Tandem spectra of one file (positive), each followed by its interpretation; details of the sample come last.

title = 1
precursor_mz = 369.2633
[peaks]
351.253 / 1.000 "C21H35O4+ loss of H2O" | 277.216 / 0.755 "C18H29O2+ loss of C3H8O3" | 352.256 / 0.287 | 291.194 / 0.172 "C18H27O3+ loss of C3H10O2" | 207.139 / 0.128 "C13H19O2+ loss of C8H18O3" |
223.098 / 0.112 | 165.065 / 0.110 | 335.230 / 0.110 | 353.266 / 0.110 | 92.056 / 0.109 |
278.226 / 0.107 | 95.086 / 0.106 "C7H11+" | 97.105 / 0.098 | 145.096 / 0.097 | 157.120 / 0.094 |
111.083 / 0.088 | 369.265 / 0.086 "precursor" | 249.222 / 0.083 "C17H29O+ loss of C4H8O4" | 250.235 / 0.080 | 297.241 / 0.079 "C18H33O3+ loss of C3H4O2" |
185.131 / 0.077 "C14H17+ loss of C7H20O5" | 327.015 / 0.076 | 200.065 / 0.074 | 205.199 / 0.074 | 177.162 / 0.071 |
367.256 / 0.071 | 295.225 / 0.069 "C18H31O3+ loss of C3H6O2" | 351.209 / 0.068
$$$$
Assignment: C21H37O5+; most likely C21H36O5 as [M+H]+. No structure assigned. Confidence 0.82. It comes off at 346 s.

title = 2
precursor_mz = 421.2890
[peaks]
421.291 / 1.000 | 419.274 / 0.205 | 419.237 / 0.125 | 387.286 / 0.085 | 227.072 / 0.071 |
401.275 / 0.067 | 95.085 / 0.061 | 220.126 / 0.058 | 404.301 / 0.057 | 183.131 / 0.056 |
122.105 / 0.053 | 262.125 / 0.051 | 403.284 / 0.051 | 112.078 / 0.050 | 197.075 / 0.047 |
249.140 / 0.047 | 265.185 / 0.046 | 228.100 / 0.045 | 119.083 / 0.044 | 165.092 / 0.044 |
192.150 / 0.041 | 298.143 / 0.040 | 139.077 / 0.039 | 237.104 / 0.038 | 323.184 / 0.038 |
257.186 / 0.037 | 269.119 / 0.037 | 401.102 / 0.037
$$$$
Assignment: Tentative composition C20H41N2O7+. Another ion of the same compound would help confirm this. It comes off at 269 s.

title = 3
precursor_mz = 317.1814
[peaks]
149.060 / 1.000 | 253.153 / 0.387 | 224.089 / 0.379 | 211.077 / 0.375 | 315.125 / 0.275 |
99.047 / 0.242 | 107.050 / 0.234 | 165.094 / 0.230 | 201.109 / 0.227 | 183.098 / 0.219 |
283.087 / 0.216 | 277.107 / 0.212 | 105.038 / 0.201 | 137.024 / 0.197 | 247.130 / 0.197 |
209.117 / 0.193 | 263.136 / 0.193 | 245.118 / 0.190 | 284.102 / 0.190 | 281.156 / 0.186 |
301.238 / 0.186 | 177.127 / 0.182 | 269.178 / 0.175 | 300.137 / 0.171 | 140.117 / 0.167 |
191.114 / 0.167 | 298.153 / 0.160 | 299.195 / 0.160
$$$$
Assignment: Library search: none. Formula: undetermined. Losses from the precursor: CH4S to 269.178. Low-mass fragments fit 107.050 C7H7O+. It comes off at 190 s.

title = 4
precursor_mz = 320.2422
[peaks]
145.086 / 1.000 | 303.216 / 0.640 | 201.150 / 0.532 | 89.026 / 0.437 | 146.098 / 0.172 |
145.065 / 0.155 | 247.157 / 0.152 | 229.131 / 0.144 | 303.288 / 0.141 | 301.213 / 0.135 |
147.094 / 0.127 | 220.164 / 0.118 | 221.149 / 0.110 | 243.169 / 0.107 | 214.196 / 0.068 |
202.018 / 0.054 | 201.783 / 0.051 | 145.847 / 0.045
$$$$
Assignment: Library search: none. Candidate ion formulas, none certain: C16H34NO5+ (46% of fragment height). If right, neutral C16H30O5, [M+NH4]+. Under C16H34NO5+: main product ions: 303.216 C16H31O5+, 145.086 C7H13O3+, 145.065 C10H9O+. Losses from the precursor: NH3 to 303.216. It comes off at 404 s.

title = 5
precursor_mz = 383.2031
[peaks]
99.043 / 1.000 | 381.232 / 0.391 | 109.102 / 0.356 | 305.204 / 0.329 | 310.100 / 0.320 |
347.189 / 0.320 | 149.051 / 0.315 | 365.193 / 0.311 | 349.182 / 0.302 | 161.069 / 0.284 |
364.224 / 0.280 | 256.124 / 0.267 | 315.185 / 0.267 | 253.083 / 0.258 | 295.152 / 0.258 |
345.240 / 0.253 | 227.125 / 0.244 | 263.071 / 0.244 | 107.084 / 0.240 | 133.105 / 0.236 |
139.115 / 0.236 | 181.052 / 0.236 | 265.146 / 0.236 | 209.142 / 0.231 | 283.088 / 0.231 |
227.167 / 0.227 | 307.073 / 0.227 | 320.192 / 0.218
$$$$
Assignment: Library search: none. Formula: undetermined. Losses from the precursor: H2O to 365.193. Low-mass fragments fit 109.102 C8H13+. It comes off at 234 s.

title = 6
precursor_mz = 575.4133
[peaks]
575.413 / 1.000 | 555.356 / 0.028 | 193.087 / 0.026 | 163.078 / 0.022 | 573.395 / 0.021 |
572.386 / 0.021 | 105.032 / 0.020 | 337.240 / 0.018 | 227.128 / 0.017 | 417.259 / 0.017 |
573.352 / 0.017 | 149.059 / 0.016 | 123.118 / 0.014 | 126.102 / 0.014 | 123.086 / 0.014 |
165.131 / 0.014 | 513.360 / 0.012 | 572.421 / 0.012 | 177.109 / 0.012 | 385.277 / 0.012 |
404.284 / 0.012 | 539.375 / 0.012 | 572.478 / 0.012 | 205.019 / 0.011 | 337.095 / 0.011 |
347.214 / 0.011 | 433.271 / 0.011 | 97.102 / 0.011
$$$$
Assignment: Tentative composition C29H60NaO9+. Another ion of the same compound would help confirm this. It comes off at 393 s.

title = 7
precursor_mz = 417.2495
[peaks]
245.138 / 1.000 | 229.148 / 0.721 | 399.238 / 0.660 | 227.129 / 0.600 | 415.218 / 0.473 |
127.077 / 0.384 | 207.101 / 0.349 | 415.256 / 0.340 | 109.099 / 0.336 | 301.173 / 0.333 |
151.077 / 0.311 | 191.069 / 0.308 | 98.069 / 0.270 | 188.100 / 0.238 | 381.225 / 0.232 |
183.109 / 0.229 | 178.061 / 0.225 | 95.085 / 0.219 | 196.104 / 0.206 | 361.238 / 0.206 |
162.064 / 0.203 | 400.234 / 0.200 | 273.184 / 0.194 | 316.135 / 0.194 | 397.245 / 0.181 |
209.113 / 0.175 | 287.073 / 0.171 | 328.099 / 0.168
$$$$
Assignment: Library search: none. Formula: undetermined. Losses from the precursor: H2O to 399.238, HF to 397.245. Low-mass fragments fit 95.085 C7H11+. It comes off at 277 s.

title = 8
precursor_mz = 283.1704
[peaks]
107.049 / 1.000 "C7H7O+ loss of C12H16O" | 283.169 / 0.951 "precursor" | 189.127 / 0.479 "C13H17O+ loss of C6H6O" | 147.080 / 0.183 "C10H11O+ loss of C9H12O" | 265.158 / 0.137 "C19H21O+ loss of H2O" |
190.145 / 0.089 | 198.126 / 0.081 | 178.167 / 0.079 | 238.146 / 0.078 | 115.073 / 0.068 |
108.050 / 0.067 | 197.147 / 0.067 | 177.058 / 0.066 | 153.120 / 0.064 | 205.068 / 0.063 |
222.143 / 0.063 | 249.143 / 0.063 | 177.127 / 0.062 "C12H17O+ loss of C7H6O" | 173.153 / 0.061 | 265.249 / 0.056 |
139.065 / 0.051 | 267.151 / 0.051 | 161.095 / 0.045 "C11H13O+ loss of C8H10O" | 239.123 / 0.044 | 171.067 / 0.043 |
267.229 / 0.042
$$$$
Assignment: C19H23O2+; most likely C19H22O2 as [M+H]+. No structure assigned. A better scan would help confirm this. Confidence 0.74. It comes off at 261 s.

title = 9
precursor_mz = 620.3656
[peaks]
415.229 / 1.000 "C21H35O8+" | 397.219 / 0.500 "C21H33O7+" | 617.369 / 0.481 | 227.124 / 0.447 | 335.225 / 0.444 |
409.226 / 0.431 | 171.103 / 0.406 | 241.136 / 0.397 | 585.327 / 0.353 "C30H49O11+ loss of H2O + NH3" | 603.332 / 0.353 "C30H51O12+ loss of NH3" |
309.166 / 0.303 | 215.131 / 0.284 | 234.112 / 0.269 "C13H16NO3+" | 561.349 / 0.266 | 189.112 / 0.262 "C9H17O4+" |
567.313 / 0.259 "C30H47O10+ loss of 2 H2O + NH3" | 228.132 / 0.256 | 192.107 / 0.253 | 235.098 / 0.238 "C13H15O4+" | 149.101 / 0.231 |
363.201 / 0.231 "C17H31O8+" | 195.141 / 0.222 | 583.365 / 0.222 | 301.224 / 0.216 | 250.908 / 0.212 |
400.239 / 0.212 | 450.294 / 0.209 | 311.138 / 0.203
$$$$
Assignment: Composition C30H54NO12+; not identified further. A better scan would help confirm this. Confidence 0.92. It comes off at 315 s.

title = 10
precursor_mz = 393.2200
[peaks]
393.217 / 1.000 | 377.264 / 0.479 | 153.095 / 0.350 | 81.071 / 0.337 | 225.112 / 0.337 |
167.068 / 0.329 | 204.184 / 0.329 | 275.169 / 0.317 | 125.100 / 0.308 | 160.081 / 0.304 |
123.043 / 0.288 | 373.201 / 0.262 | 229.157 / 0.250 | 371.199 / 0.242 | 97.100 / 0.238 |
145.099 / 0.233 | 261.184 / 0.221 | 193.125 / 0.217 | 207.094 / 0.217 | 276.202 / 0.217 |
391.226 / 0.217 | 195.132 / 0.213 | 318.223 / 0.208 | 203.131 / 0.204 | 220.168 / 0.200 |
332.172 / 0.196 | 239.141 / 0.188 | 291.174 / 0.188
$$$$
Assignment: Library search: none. Formula: undetermined. Low-mass fragments fit 97.100 C7H13+, 81.071 C6H9+. It comes off at 320 s.

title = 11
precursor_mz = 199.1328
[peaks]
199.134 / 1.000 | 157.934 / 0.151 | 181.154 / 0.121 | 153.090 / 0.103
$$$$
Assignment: Tentative composition C11H19O3+. Another ion of the same compound would help confirm this. It comes off at 319 s.

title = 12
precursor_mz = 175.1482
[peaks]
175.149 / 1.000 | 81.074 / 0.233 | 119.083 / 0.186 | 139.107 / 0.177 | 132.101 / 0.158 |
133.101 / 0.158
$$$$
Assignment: Composition C13H19+; not identified further. Another ion of the same compound would help confirm this. It comes off at 233 s.

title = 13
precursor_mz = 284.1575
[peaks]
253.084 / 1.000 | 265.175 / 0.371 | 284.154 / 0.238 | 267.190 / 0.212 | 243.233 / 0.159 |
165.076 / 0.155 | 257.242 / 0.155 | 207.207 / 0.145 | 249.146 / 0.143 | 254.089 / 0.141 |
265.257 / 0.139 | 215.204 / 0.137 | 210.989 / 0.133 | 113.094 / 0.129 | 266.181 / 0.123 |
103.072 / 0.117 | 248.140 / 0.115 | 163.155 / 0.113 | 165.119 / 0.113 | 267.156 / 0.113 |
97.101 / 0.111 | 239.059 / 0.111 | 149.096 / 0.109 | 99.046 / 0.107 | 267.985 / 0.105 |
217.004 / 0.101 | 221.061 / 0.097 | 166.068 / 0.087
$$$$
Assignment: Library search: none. Formula: undetermined. Low-mass fragments fit 163.155 C6H19N4O+, 97.101 C7H13+. It comes off at 193 s.

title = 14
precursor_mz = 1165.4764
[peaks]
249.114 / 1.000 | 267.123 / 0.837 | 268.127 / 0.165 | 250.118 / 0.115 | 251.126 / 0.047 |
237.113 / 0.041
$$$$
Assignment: Composition C56H77O26+; not identified further. Another ion of the same compound would help confirm this. It comes off at 163 s.

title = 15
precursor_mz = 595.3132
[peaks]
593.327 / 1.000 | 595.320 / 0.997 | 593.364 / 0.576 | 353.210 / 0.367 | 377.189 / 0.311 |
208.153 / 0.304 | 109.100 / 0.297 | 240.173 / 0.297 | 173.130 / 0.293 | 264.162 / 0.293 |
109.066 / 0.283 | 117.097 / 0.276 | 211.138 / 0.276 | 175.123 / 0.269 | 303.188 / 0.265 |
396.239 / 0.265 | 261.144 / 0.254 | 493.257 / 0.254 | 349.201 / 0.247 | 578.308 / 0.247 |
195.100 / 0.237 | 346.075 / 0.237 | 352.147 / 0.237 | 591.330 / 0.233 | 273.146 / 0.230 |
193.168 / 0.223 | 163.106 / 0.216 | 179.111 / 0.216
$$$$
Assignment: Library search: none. Formula: undetermined. Low-mass fragments fit 163.106 C6H15N2O3+, 109.066 C7H9O+. It comes off at 301 s.

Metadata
Acquired on: maXis
Run type: blank
Title: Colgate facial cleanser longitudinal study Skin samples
Tags: Facial cleanser, skin, temporal
Accession: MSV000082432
